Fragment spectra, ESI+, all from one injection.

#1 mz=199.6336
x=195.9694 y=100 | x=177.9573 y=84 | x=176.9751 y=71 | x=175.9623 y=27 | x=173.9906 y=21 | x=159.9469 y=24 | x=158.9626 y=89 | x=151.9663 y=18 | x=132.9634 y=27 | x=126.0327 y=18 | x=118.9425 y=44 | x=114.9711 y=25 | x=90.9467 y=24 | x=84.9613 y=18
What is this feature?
Likely inorganic or metal-containing ion. Retention time: 898 s.

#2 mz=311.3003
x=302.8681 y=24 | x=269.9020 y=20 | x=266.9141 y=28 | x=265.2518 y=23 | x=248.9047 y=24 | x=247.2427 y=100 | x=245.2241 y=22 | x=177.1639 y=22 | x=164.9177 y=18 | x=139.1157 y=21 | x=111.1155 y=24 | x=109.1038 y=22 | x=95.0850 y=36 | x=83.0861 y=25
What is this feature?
By mass alone: 95.0850 C7H11+, 83.0861 C6H11+. No formula scored well. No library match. Retention time: 899 s.

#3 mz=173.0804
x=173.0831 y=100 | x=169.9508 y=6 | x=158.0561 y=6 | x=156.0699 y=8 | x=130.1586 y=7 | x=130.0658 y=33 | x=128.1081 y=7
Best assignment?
No formula scored well. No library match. Retention time: 812 s.

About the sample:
Organism or sample type: Mus musculus
Acquired on: maXis
Study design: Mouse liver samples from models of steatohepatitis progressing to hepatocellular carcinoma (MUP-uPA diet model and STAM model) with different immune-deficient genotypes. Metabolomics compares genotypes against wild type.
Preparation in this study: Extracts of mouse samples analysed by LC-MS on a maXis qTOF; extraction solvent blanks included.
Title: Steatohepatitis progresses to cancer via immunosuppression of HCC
